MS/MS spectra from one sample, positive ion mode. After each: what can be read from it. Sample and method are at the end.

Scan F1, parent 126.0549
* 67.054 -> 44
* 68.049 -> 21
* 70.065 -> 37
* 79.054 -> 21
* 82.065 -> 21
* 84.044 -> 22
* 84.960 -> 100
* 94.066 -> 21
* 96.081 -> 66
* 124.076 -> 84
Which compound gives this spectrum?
Ion formula C6H8NO2+; adduct and structure open. Much of the strong signal is not assigned to this ion. It comes off at 7.4 min.

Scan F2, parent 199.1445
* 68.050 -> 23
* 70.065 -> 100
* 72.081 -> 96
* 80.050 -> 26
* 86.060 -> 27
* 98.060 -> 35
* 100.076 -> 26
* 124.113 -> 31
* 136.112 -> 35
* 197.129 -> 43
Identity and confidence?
Likely formula C10H18N2O2 ([M+H]+, ion C10H19N2O2+). It comes off at 6.9 min.
Peaks:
  m/z 68.050 C4H6N+
  m/z 70.065 C4H8N+
  m/z 72.081 C4H10N+
  m/z 80.050 C5H6N+
  m/z 86.060 C4H8NO+
  m/z 98.060 C5H8NO+
  m/z 100.076 C5H10NO+ loss of C5H9NO
  m/z 124.113 C8H14N+ loss of C2H5NO2
  m/z 136.112 C9H14N+ loss of CH5NO2

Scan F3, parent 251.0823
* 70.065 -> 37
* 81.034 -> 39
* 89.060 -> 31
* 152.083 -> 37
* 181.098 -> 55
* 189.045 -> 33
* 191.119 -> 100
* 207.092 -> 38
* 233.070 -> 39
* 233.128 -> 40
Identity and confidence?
Ion formula C10H16N2NaO2S+; adduct and structure open. This ion alone may not settle the call. It comes off at 7.2 min.

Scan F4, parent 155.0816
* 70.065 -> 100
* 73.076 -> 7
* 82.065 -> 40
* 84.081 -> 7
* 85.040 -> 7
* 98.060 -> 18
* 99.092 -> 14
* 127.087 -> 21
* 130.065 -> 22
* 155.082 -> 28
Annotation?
Likely Cyclo-prolylglycine, O=C1NCC(=O)N2CCCC12 or a close isomer (C7H10N2O2, [M+H]+). It comes off at 7.4 min.
Peaks:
  m/z 70.065 C4H8N+ loss of C3H3NO2
  m/z 73.076 C3H9N2+ loss of C4H2O2
  m/z 82.065 C5H8N+ loss of C2H3NO2
  m/z 84.081 C5H10N+ loss of C2HNO2
  m/z 85.040 C3H5N2O+ loss of C4H6O
  m/z 98.060 C5H8NO+ loss of C2H3NO
  m/z 99.092 C5H11N2+ loss of C2O2
  m/z 127.087 C6H11N2O+ loss of CO
  m/z 155.082 C7H11N2O2+ precursor
Candidates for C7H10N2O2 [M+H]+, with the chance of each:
  0.89 Cyclo-prolylglycine, O=C1NCC(=O)N2CCCC12
  0.11 something else

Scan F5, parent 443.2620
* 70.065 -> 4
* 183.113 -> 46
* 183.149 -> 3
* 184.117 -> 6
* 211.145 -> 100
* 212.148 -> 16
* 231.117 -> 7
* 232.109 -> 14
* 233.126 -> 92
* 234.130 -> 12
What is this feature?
Tentative composition C22H36N4NaO4+. This ion alone may not settle the call. It comes off at 8.3 min.
Peaks:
  m/z 70.065 C4H8N+
  m/z 183.113 C9H15N2O2+
  m/z 211.145 C11H19N2O2+
  m/z 231.117 C18H15+
  m/z 232.109 C12H14N3O2+
  m/z 233.126 C11H18N2NaO2+

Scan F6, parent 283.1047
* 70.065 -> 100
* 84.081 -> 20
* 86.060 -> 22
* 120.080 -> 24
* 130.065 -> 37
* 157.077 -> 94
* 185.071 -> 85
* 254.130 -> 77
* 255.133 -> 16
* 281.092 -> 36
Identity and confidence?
Small ions: 157.077 C10H9N2+, 130.065 C9H8N+, 120.080 C8H10N+, 86.060 C4H8NO+, 84.081 C5H10N+, 70.065 C4H8N+. Often a marker: 130.065 (indole methylene), 120.080 (phenylalanine immonium), 84.081 (lysine or pipecolate immonium); isomers are possible. It comes off at 7.7 min.

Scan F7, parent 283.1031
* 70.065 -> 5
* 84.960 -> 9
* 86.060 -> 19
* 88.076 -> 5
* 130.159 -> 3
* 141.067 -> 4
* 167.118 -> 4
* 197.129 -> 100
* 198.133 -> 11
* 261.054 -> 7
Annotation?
Small ions: 86.060 C4H8NO+, 70.065 C4H8N+. It comes off at 6.5 min.

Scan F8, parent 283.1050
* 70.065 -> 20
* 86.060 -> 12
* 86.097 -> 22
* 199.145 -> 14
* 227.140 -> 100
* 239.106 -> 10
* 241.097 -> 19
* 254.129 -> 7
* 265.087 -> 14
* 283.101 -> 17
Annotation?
Ion formula C14H16N2NaO3+; adduct and structure open. This ion alone may not settle the call. It comes off at 7.0 min.

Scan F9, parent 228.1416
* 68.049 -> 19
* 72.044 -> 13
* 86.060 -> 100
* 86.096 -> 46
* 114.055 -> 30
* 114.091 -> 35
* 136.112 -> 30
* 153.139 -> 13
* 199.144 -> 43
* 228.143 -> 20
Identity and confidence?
Small ions: 153.139 C9H17N2+, 136.112 C9H14N+, 86.096 C5H12N+, 86.060 C4H8NO+, 72.044 C3H6NO+, 68.049 C4H6N+. Often a marker: 86.096 (leucine or isoleucine immonium); isomers are possible. It comes off at 7.0 min.

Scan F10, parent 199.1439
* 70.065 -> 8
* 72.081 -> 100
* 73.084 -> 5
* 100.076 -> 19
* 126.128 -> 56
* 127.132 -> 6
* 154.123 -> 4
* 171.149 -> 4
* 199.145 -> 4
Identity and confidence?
Likely formula C10H18N2O2 ([M+H]+, ion C10H19N2O2+). It comes off at 7.9 min.
Peaks:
  m/z 70.065 C4H8N+
  m/z 72.081 C4H10N+
  m/z 100.076 C5H10NO+ loss of C5H9NO
  m/z 126.128 C8H16N+ loss of C2H3NO2
  m/z 171.149 C9H19N2O+ loss of CO
  m/z 199.145 C10H19N2O2+ precursor
Candidates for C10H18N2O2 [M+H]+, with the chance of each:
  0.51 3,6-Diisopropylpiperazine-2,5-dione, CC(C)C1NC(=O)C(C(C)C)NC1=O
  0.49 something else

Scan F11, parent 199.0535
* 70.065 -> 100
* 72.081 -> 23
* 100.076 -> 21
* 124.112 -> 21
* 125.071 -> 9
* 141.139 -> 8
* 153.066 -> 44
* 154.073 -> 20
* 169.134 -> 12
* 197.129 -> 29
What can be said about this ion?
Likely formula C8H10N2O2S ([M+H]+, ion C8H11N2O2S+). It comes off at 6.3 min.
Peaks:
  m/z 70.065 C4H8N+
  m/z 100.076 C5H10NO+ loss of C3HNOS
  m/z 125.071 C6H9N2O+ loss of C2H2OS
  m/z 153.066 C7H9N2O2+ loss of CH2S
  m/z 154.073 C7H10N2O2+•

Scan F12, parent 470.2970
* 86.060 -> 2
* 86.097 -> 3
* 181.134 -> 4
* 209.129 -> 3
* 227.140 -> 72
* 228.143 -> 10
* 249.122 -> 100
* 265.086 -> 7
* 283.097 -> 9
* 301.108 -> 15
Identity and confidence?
Tentatively cyclo(L-Leu-L-4-Hyp), CC(C)CC1NC(=O)C2CC(O)CN2C1=O or a related isomer (C11H18N2O3, [2M+NH4]+). This ion alone may not settle the call. It comes off at 6.7 min.
Peaks:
  m/z 227.140 C11H19N2O3+

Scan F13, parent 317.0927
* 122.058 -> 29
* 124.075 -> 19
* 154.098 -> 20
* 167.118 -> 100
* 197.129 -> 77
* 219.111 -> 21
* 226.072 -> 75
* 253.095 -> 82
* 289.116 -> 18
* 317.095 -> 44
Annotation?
Likely formula C14H18N2O3S ([M+Na]+, ion C14H18N2NaO3S+). Likely class: Carboxylic acids and derivatives. This ion alone may not settle the call. It comes off at 6.2 min.
Peaks:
  m/z 122.058 C5H9NNaO+
  m/z 124.075 C7H10NO+
  m/z 167.118 C9H15N2O+
  m/z 197.129 C10H17N2O2+
  m/z 219.111 C10H16N2NaO2+ loss of C4H2OS
  m/z 226.072 C11H11N2NaO2+•
  m/z 253.095 C13H14N2NaO2+ loss of CH4OS
  m/z 317.095 C14H18N2NaO3S+ precursor

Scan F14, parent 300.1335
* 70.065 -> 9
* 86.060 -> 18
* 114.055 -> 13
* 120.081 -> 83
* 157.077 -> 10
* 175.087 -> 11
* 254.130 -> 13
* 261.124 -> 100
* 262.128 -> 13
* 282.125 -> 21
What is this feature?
Likely formula C16H17N3O3 ([M+H]+, ion C16H18N3O3+). It comes off at 7.7 min.
Peaks:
  m/z 70.065 C4H8N+
  m/z 86.060 C4H8NO+
  m/z 114.055 C5H8NO2+
  m/z 120.081 C8H10N+
  m/z 157.077 C10H9N2+
  m/z 175.087 C10H11N2O+
  m/z 254.130 C15H16N3O+ loss of CH2O2
  m/z 261.124 C14H17N2O3+ loss of C2HN
  m/z 282.125 C16H16N3O2+ loss of H2O
Candidates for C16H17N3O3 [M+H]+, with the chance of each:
  0.31 O=C1C2CC3(O)c4ccccc4NC3N2C(=O)C2CCCN12
  0.69 something else

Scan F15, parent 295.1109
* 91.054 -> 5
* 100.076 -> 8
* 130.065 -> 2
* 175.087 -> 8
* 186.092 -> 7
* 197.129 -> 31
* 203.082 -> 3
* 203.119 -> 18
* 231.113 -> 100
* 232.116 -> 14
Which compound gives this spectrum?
Likely formula C14H18N2O3S ([M+H]+, ion C14H19N2O3S+). It comes off at 6.3 min.
Peaks:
  m/z 91.054 C7H7+
  m/z 100.076 C5H10NO+
  m/z 175.087 C10H11N2O+
  m/z 186.092 C12H12NO+
  m/z 197.129 C10H17N2O2+ loss of C4H2OS
  m/z 203.119 C12H15N2O+ loss of C2H4O2S
  m/z 231.113 C13H15N2O2+ loss of CH4OS

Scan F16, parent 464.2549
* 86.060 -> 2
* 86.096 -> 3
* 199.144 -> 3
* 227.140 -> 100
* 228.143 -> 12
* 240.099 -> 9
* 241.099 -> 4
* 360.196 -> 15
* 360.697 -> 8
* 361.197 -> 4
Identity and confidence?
Formula candidates: C22H39N3NaO4S+ (score 0.09, explains 88%). It comes off at 6.9 min.

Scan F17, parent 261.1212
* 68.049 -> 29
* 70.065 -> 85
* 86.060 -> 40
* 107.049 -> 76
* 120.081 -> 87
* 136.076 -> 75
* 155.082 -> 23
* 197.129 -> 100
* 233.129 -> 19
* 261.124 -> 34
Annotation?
Small ions: 155.082 C7H11N2O2+, 136.076 C8H10NO+, 120.081 C8H10N+, 107.049 C7H7O+, 86.060 C4H8NO+, 70.065 C4H8N+, 68.049 C4H6N+. Often a marker: 136.076 (tyrosine immonium), 120.081 (phenylalanine immonium), 70.065 (proline immonium); isomers are possible. It comes off at 6.1 min.

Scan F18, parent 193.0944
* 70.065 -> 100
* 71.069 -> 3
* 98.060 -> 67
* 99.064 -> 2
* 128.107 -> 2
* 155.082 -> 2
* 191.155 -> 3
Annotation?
Likely formula C10H12N2O2 ([M+H]+, ion C10H13N2O2+). It comes off at 6.0 min.
Peaks:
  m/z 70.065 C4H8N+
  m/z 98.060 C5H8NO+ loss of C5H5NO

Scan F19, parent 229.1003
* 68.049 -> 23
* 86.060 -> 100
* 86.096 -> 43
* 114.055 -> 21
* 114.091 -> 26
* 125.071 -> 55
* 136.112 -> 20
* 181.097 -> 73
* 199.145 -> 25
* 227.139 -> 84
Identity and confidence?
Tentative composition C10H17N2O2S+. This spectrum alone may not be enough to confirm it. It comes off at 6.8 min.
Peaks:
  m/z 68.049 C4H6N+
  m/z 86.060 C4H8NO+
  m/z 86.096 C5H12N+
  m/z 114.055 C5H8NO2+
  m/z 114.091 C6H12NO+
  m/z 125.071 C6H9N2O+
  m/z 136.112 C9H14N+ loss of CH3NO2S
  m/z 181.097 C9H13N2O2+ loss of CH4S
Candidates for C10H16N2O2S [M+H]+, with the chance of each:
  0.42 cyclo(methionylpropyl), CSCCC1NC(=O)C2CCCN2C1=O
  0.58 something else

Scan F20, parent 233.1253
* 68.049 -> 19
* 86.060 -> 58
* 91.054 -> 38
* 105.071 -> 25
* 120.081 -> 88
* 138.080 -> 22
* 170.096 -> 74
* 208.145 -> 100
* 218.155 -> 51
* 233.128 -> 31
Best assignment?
Small ions: 120.081 C8H10N+, 91.054 C7H7+, 86.060 C4H8NO+, 68.049 C4H6N+. Often a marker: 120.081 (phenylalanine immonium), 91.054 (benzyl or tropylium); isomers are possible. It comes off at 7.9 min.

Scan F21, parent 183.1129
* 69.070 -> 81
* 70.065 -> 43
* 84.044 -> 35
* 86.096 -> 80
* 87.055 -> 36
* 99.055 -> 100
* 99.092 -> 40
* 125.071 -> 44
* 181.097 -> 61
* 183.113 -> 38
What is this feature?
Tentative composition C9H15N2O2+. It comes off at 7.5 min.
Peaks:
  m/z 69.070 C5H9+
  m/z 70.065 C4H8N+
  m/z 84.044 C4H6NO+ loss of C5H9NO
  m/z 86.096 C5H12N+ loss of C4H3NO2
  m/z 87.055 C3H7N2O+ loss of C6H8O
  m/z 99.055 C4H7N2O+ loss of C5H8O
  m/z 99.092 C5H11N2+ loss of C4H4O2
  m/z 125.071 C6H9N2O+ loss of C3H6O
  m/z 183.113 C9H15N2O2+ precursor

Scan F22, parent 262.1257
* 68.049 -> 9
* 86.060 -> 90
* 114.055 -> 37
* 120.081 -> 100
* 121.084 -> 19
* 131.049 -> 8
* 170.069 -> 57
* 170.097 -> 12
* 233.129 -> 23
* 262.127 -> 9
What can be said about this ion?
Small ions: 170.097 C12H12N+, 120.081 C8H10N+, 86.060 C4H8NO+, 68.049 C4H6N+. Often a marker: 120.081 (phenylalanine immonium); isomers are possible. It comes off at 7.8 min.

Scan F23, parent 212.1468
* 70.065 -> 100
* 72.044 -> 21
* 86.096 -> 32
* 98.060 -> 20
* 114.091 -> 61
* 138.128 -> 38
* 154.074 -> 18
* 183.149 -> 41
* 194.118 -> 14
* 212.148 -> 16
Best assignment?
Small ions: 138.128 C9H16N+, 86.096 C5H12N+, 70.065 C4H8N+. Often a marker: 86.096 (leucine or isoleucine immonium), 70.065 (proline immonium); isomers are possible. It comes off at 8.3 min.

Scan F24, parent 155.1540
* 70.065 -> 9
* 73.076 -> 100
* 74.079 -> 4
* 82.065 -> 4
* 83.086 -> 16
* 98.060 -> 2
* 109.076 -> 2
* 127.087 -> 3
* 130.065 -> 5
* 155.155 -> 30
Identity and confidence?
Likely formula C9H18N2 ([M+H]+, ion C9H19N2+). Likely class: Organonitrogen compounds. It comes off at 6.1 min.
Peaks:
  m/z 70.065 C4H8N+ loss of C5H11N
  m/z 73.076 C3H9N2+ loss of C6H10
  m/z 83.086 C6H11+ loss of C3H8N2
  m/z 155.155 C9H19N2+ precursor

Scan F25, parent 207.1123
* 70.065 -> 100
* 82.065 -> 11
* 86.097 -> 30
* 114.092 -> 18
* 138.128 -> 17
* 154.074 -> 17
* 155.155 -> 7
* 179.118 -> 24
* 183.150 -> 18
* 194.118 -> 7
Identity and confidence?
Likely formula C11H14N2O2 ([M+H]+, ion C11H15N2O2+). It comes off at 7.8 min.
Peaks:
  m/z 70.065 C4H8N+
  m/z 82.065 C5H8N+
  m/z 86.097 C5H12N+
  m/z 114.092 C6H12NO+ loss of C5H3NO
  m/z 154.074 C7H10N2O2+•
  m/z 179.118 C10H15N2O+ loss of CO

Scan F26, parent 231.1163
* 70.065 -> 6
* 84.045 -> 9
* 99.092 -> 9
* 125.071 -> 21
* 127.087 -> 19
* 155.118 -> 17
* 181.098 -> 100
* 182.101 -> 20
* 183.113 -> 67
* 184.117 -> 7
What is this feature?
Tentative composition C10H19N2O2S+. This spectrum alone may not be enough to confirm it. It comes off at 7.5 min.
Peaks:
  m/z 70.065 C4H8N+
  m/z 84.045 C4H6NO+
  m/z 99.092 C5H11N2+
  m/z 125.071 C6H9N2O+
  m/z 127.087 C6H11N2O+
  m/z 155.118 C8H15N2O+ loss of C2H4OS
  m/z 181.098 C9H13N2O2+ loss of CH6S
  m/z 183.113 C9H15N2O2+ loss of CH4S
Candidates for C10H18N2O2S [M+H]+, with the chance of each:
  0.51 3-(2-methylsulfanylethyl)-6-propan-2-ylpiperazine-2,5-dione, CSCCC1NC(=O)C(C(C)C)NC1=O
  0.49 something else

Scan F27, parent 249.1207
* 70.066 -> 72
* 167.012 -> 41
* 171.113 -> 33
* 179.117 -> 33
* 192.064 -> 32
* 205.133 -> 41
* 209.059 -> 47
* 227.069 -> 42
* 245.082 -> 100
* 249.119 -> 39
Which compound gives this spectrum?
Ion formula C11H18N2NaO3+; adduct and structure open. This ion alone may not settle the call. It comes off at 6.0 min.

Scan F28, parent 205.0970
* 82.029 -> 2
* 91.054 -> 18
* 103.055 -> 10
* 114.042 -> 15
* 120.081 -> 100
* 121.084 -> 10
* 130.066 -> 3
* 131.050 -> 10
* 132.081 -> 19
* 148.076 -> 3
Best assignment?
Tentatively O=C1CNC(=O)C(Cc2ccccc2)N1 or a related isomer (C11H12N2O2, [M+H]+). Likely class: Carboxylic acids and derivatives. It comes off at 6.4 min.
Peaks:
  m/z 91.054 C7H7+
  m/z 103.055 C8H7+
  m/z 120.081 C8H10N+ loss of C3H3NO2
  m/z 131.050 C9H7O+ loss of C2H6N2O
  m/z 132.081 C9H10N+ loss of C2H3NO2
Candidates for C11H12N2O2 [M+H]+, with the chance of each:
  0.57 O=C1CNC(=O)C(Cc2ccccc2)N1
  0.43 something else

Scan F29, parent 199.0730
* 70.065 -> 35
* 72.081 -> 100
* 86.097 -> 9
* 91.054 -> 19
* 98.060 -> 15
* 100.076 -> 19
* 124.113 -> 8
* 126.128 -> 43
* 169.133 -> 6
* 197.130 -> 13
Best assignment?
Small ions: 100.076 C5H10NO+, 98.060 C5H8NO+, 91.054 C7H7+, 72.081 C4H10N+, 70.065 C4H8N+. Often a marker: 91.054 (benzyl or tropylium), 70.065 (proline immonium); isomers are possible. It comes off at 8.2 min.

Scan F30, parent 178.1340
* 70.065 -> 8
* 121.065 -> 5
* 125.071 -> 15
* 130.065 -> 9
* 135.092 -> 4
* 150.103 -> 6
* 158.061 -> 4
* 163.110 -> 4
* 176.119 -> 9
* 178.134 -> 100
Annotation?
Tentative composition C10H16N3+. This spectrum alone may not be enough to confirm it. It comes off at 7.5 min.

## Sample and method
MS platform: maXis
Preparation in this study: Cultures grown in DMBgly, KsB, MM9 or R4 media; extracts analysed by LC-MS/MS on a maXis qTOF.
Run details: medium: KsB; run type: medium control
Project: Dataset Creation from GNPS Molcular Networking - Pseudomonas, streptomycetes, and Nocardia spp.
